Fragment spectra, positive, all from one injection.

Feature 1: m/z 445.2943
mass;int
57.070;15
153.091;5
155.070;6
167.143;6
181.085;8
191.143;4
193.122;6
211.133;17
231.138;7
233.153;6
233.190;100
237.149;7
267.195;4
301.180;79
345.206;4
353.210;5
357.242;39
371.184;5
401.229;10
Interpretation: Tentative formulas, best first: C27H41O5+ (83% of fragment height). Assuming C27H41O5+: fragments: 357.242 C23H33O3+, 345.206 C21H29O4+, 301.180 C19H25O3+, 267.195 C16H27O3+, 237.149 C14H21O3+, 233.190 C16H25O+, 233.153 C15H21O2+, 231.138 C15H19O2+, 211.133 C12H19O3+, 193.122 C12H17O2+, 191.143 C13H19O+, 181.085 C10H13O3+, 167.143 C11H19O+, 155.070 C8H11O3+, 153.091 C9H13O2+, 57.070 C4H9+. Elutes at 433 s.

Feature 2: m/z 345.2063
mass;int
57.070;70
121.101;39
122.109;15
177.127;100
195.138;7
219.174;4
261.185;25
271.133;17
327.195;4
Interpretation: Ion C21H29O4+, likely [M+H]+ of C21H28O4; structure open. (p = 0.79). Elutes at 435 s.
Fragment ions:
- 327.195 = C21H27O3+ loss of H2O
- 271.133 = C17H19O3+ loss of C4H10O
- 261.185 = C17H25O2+ loss of C4H4O2
- 219.174 = C15H23O+ loss of C6H6O3
- 195.138 = C12H19O2+ loss of C9H10O2
- 177.127 = C12H17O+ loss of C9H12O3
- 121.101 = C9H13+
- 57.070 = C4H9+

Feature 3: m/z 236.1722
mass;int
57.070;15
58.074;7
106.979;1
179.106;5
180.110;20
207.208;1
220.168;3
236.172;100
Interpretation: Neutral losses: C4H8 to 180.110. By mass alone: 57.070 C4H9+. Elutes at 435 s.

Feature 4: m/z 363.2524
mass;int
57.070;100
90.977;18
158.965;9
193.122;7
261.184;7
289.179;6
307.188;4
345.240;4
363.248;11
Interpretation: Ion C22H35O4+, likely [M+H]+ of C22H34O4; structure open. (p = 0.87). Elutes at 436 s.
Fragment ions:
- 289.179 = C18H25O3+ loss of C4H10O
- 261.184 = C17H25O2+ loss of C5H10O2
- 193.122 = C12H17O2+ loss of C10H18O2
- 57.070 = C4H9+

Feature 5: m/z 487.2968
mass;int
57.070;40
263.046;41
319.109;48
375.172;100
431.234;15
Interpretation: Tentatively CC(C)(C)c1cc2c(c(C(C)(C)C)c1)OP(=O)(O)Oc1c(cc(C(C)(C)C)cc1C(C)(C)C)C2 (C29H43O4P, [M+H]+). Likely class: Organic phosphoric acids and derivatives. (p = 0.53). Elutes at 437 s.
Ranked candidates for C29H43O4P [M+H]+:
- CC(C)(C)c1cc2c(c(C(C)(C)C)c1)OP(=O)(O)Oc1c(cc(C(C)(C)C)cc1C(C)(C)C)C2 0.53
- CC(C)(C)c1ccc2c(C(C)(C)C)c1Cc1c(C(C)(C)C)ccc(c1C(C)(C)C)OP(=O)(O)O2 0.04
- COP1(=O)Oc2c(cc(C(C)(C)C)cc2C(C)(C)C)-c2cc(C(C)(C)C)cc(C(C)(C)C)c2O1 0.04
- CC(C)(C)c1cc2c(c(C(C)(C)C)c1)Cc1c(cc(C(C)(C)C)cc1C(C)(C)C)OP(=O)(O)O2 0.04
- other 0.35
Fragment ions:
- 431.234 = C25H36O4P+ loss of C4H8
- 375.172 = C21H28O4P+ loss of C8H16
- 319.109 = C17H20O4P+ loss of C12H24
- 263.046 = C13H12O4P+
- 57.070 = C4H9+

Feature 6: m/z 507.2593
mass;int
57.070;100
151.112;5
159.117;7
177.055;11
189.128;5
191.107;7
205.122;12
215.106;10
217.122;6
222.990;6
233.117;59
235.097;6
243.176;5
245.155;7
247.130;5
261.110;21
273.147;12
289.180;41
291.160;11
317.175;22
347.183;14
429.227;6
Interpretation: By mass alone: 159.117 C12H15+, 151.112 C10H15O+, 57.070 C4H9+. Elutes at 438 s.

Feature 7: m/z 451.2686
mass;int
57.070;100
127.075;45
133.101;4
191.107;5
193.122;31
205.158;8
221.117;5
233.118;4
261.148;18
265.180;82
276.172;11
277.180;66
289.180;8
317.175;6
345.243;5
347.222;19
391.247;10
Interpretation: Ion formula probably C25H39O7+. (p = 0.82). Elutes at 440 s.
Fragment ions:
- 391.247 = C23H35O5+ loss of C2H4O2
- 347.222 = C21H31O4+ loss of C4H8O3
- 345.243 = C22H33O3+ loss of C3H6O4
- 317.175 = C19H25O4+ loss of C6H14O3
- 289.180 = C18H25O3+ loss of C7H14O4
- 277.180 = C17H25O3+ loss of C8H14O4
- 276.172 = C17H24O3+•
- 265.180 = C16H25O3+ loss of C9H14O4
- 261.148 = C16H21O3+ loss of C9H18O4
- 233.118 = C14H17O3+
- 221.117 = C13H17O3+
- 205.158 = C14H21O+
- 193.122 = C12H17O2+
- 191.107 = C12H15O2+
- 133.101 = C10H13+
- 127.075 = C7H11O2+
- 57.070 = C4H9+

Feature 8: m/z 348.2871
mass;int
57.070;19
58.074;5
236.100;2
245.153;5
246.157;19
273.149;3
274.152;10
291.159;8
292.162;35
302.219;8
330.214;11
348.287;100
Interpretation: Composition C20H39NNaO2+; not identified further. Another ion of the same compound would help confirm this. Elutes at 440 s.

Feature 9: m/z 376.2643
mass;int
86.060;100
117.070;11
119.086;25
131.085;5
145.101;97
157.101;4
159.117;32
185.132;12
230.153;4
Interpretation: Ion formula probably C26H34NO+. (p = 0.58). Elutes at 441 s.
Fragment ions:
- 230.153 = C15H20NO+ loss of C11H14
- 185.132 = C14H17+ loss of C12H17NO
- 159.117 = C12H15+
- 157.101 = C12H13+
- 145.101 = C11H13+
- 131.085 = C10H11+
- 119.086 = C9H11+
- 117.070 = C9H9+
- 86.060 = C4H8NO+

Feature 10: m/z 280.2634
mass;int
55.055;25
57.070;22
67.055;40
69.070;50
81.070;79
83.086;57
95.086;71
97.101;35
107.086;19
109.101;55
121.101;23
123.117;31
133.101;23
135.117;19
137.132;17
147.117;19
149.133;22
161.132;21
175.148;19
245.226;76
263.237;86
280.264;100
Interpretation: A weak lead: FA 18:2 amide, C18H33NO, [M+H]+. (p = 0.66). Elutes at 442 s.
Fragment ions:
- 280.264 = precursor
- 263.237 = C18H31O+ loss of NH3
- 245.226 = C18H29+ loss of H2O + NH3
- 149.133 = C11H17+ loss of C7H17NO
- 147.117 = C11H15+ loss of C7H19NO
- 137.132 = C10H17+ loss of C8H17NO
- 135.117 = C10H15+ loss of C8H19NO
- 133.101 = C10H13+ loss of C8H21NO
- 123.117 = C9H15+ loss of C9H19NO
- 121.101 = C9H13+ loss of C9H21NO
- 109.101 = C8H13+ loss of C10H21NO
- 107.086 = C8H11+ loss of C10H23NO
- 97.101 = C7H13+ loss of C11H21NO
- 95.086 = C7H11+ loss of C11H23NO
- 83.086 = C6H11+ loss of C12H23NO
- 81.070 = C6H9+ loss of C12H25NO
- 69.070 = C5H9+
- 67.055 = C5H7+
- 57.070 = C4H9+
- 55.055 = C4H7+

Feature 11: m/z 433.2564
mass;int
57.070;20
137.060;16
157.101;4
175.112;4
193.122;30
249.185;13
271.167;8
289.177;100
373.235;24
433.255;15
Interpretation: Ion formula probably C23H38NaO6+. (p = 0.61). Elutes at 442 s.
Fragment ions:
- 433.255 = precursor
- 373.235 = C21H34NaO4+ loss of C2H4O2
- 289.177 = C16H26NaO3+ loss of C7H12O3
- 271.167 = C16H24NaO2+ loss of C7H14O4
- 249.185 = C16H25O2+ loss of C7H13NaO4
- 193.122 = C12H17O2+
- 175.112 = C12H15O+
- 157.101 = C12H13+
- 137.060 = C8H9O2+
- 57.070 = C4H9+

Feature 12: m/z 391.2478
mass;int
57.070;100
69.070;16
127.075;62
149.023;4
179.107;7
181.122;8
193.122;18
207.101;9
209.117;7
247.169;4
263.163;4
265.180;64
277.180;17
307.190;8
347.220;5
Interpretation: Ion C23H35O5+, likely [M+H]+ of C23H34O5; structure open. (p = 0.76). Elutes at 445 s.
Fragment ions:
- 307.190 = C18H27O4+ loss of C5H8O
- 277.180 = C17H25O3+ loss of C6H10O2
- 265.180 = C16H25O3+ loss of C7H10O2
- 247.169 = C16H23O2+ loss of C7H12O3
- 209.117 = C12H17O3+ loss of C11H18O2
- 207.101 = C12H15O3+ loss of C11H20O2
- 193.122 = C12H17O2+ loss of C11H18O3
- 181.122 = C11H17O2+
- 179.107 = C11H15O2+
- 149.023 = C8H5O3+
- 127.075 = C7H11O2+
- 69.070 = C5H9+
- 57.070 = C4H9+

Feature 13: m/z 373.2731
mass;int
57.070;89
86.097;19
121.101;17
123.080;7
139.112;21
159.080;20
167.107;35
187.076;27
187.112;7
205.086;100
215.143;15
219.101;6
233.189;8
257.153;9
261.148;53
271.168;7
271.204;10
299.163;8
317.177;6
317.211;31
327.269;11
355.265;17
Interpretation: Neutral losses: CH2O2 to 327.269, C4H8 to 317.211. By mass alone: 167.107 C10H15O2+, 139.112 C9H15O+, 123.080 C8H11O+, 121.101 C9H13+, 86.097 C5H12N+. Possible markers: 86.097 (leucine or isoleucine immonium). Elutes at 446 s.

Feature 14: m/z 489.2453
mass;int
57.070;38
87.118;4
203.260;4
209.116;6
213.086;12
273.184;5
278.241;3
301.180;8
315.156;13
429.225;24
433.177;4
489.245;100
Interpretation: Ion formula probably C25H38NaO8+. (p = 0.65). Elutes at 447 s.
Fragment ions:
- 489.245 = precursor
- 429.225 = C23H34NaO6+ loss of C2H4O2
- 315.156 = C17H24NaO4+ loss of C8H14O4
- 301.180 = C19H25O3+ loss of C6H13NaO5
- 273.184 = C18H25O2+
- 209.116 = C12H17O3+
- 57.070 = C4H9+

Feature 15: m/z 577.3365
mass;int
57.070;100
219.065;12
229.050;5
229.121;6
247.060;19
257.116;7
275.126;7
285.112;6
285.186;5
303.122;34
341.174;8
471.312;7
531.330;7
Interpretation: Ion C32H49O9+, likely [M+H]+ of C32H48O9; structure open. (p = 0.84). Elutes at 447 s.
Fragment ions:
- 471.312 = C29H43O5+ loss of C3H6O4
- 341.174 = C21H25O4+
- 303.122 = C17H19O5+
- 285.186 = C19H25O2+
- 285.112 = C17H17O4+
- 247.060 = C13H11O5+
- 229.121 = C15H17O2+
- 229.050 = C13H9O4+
- 219.065 = C12H11O4+
- 57.070 = C4H9+

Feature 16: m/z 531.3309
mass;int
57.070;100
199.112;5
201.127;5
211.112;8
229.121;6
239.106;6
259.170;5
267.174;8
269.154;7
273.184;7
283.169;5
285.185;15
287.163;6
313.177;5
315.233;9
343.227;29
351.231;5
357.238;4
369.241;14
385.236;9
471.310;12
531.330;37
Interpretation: Ion formula probably C29H48NaO7+. Another ion of the same compound would help confirm this. (p = 0.63). Elutes at 447 s.
Fragment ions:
- 531.330 = precursor
- 471.310 = C29H43O5+ loss of H5NaO2
- 385.236 = C22H34NaO4+ loss of C7H14O3
- 369.241 = C22H34NaO3+ loss of C7H14O4
- 343.227 = C22H31O3+ loss of C7H17NaO4
- 315.233 = C21H31O2+
- 313.177 = C18H26NaO3+
- 285.185 = C19H25O2+
- 283.169 = C19H23O2+
- 273.184 = C18H25O2+
- 269.154 = C18H21O2+
- 267.174 = C19H23O+
- 259.170 = C17H23O2+
- 239.106 = C16H15O2+
- 229.121 = C15H17O2+
- 211.112 = C15H15O+
- 201.127 = C14H17O+
- 199.112 = C14H15O+
- 57.070 = C4H9+

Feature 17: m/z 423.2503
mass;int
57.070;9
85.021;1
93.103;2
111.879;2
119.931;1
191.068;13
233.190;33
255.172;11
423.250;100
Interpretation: Composition C20H40O7P+; not identified further. This scan alone may not settle the call. Elutes at 448 s.

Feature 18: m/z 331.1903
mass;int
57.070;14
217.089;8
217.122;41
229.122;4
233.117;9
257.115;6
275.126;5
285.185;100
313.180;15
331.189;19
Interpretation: Tentatively Carnosol, CC(C)c1cc2c(c(O)c1O)C13CCCC(C)(C)C1CC2OC3=O (C20H26O4, [M+H]+). Likely class: Prenol lipids. (p = 0.57). Elutes at 452 s.
Ranked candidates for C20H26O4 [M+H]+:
- Carnosol, CC(C)c1cc2c(c(O)c1O)C13CCCC(C)(C)C1CC2OC3=O 0.57
- other 0.43
Fragment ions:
- 331.189 = precursor
- 313.180 = C20H25O3+ loss of H2O
- 285.185 = C19H25O2+ loss of CH2O2
- 233.117 = C14H17O3+ loss of C6H10O
- 229.122 = C15H17O2+ loss of C5H10O2
- 217.122 = C14H17O2+ loss of C6H10O2
- 57.070 = C4H9+

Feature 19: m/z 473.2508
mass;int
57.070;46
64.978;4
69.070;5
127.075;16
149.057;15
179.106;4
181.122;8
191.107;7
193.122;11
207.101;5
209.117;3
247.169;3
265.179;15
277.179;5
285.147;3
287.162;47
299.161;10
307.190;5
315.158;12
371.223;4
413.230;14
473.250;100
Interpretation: Ion C25H38NaO7+, likely [M+Na]+ of C25H38O7; structure open. (p = 0.87). Elutes at 452 s.
Fragment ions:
- 473.250 = precursor
- 413.230 = C23H34NaO5+ loss of C2H4O2
- 371.223 = C23H31O4+ loss of C2H7NaO3
- 315.158 = C19H23O4+ loss of C6H15NaO3
- 307.190 = C18H27O4+ loss of C7H11NaO3
- 299.161 = C17H24NaO3+ loss of C8H14O4
- 287.162 = C16H24NaO3+ loss of C9H14O4
- 285.147 = C16H22NaO3+ loss of C9H16O4
- 277.179 = C17H25O3+ loss of C8H13NaO4
- 265.179 = C16H25O3+
- 247.169 = C16H23O2+
- 209.117 = C12H17O3+
- 207.101 = C12H15O3+
- 193.122 = C12H17O2+
- 191.107 = C12H15O2+
- 181.122 = C11H17O2+
- 179.106 = C11H15O2+
- 149.057 = C7H10NaO2+
- 127.075 = C7H11O2+
- 69.070 = C5H9+
- 57.070 = C4H9+

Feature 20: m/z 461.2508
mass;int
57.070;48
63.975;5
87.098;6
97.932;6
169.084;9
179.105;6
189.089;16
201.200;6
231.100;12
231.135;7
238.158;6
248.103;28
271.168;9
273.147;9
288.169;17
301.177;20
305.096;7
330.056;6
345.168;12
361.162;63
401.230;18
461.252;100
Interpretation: Ion formula probably C24H38NaO7+. Another ion of the same compound would help confirm this. (p = 0.80). Elutes at 455 s.
Fragment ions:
- 461.252 = precursor
- 401.230 = C22H34NaO5+ loss of C2H4O2
- 361.162 = C18H26NaO6+ loss of C6H12O
- 301.177 = C17H26NaO3+ loss of C7H12O4
- 288.169 = C16H25NaO3+•
- 271.168 = C18H23O2+ loss of C6H15NaO5
- 248.103 = C12H17NaO4+•
- 231.135 = C13H20NaO2+
- 231.100 = C12H16NaO3+
- 189.089 = C10H14NaO2+
- 179.105 = C9H16NaO2+
- 169.084 = C7H14NaO3+
- 57.070 = C4H9+

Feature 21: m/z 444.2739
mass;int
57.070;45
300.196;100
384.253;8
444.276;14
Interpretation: Ion formula probably C26H38NO5+. (p = 0.56). Elutes at 456 s.
Fragment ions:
- 444.276 = precursor
- 384.253 = C24H34NO3+ loss of C2H4O2
- 300.196 = C19H26NO2+ loss of C7H12O3
- 57.070 = C4H9+

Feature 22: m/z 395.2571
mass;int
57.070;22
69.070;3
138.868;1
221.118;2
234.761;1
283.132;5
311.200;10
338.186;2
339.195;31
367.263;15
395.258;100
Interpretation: Ion formula probably C26H35O3+. (p = 0.54). Elutes at 460 s.
Fragment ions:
- 395.258 = precursor
- 367.263 = C25H35O2+ loss of CO
- 339.195 = C22H27O3+ loss of C4H8
- 311.200 = C21H27O2+ loss of C5H8O
- 283.132 = C18H19O3+ loss of C8H16
- 221.118 = C13H17O3+ loss of C13H18
- 69.070 = C5H9+
- 57.070 = C4H9+

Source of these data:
Source given for the study: environmental samples
Instrument: Q Exactive
Sample: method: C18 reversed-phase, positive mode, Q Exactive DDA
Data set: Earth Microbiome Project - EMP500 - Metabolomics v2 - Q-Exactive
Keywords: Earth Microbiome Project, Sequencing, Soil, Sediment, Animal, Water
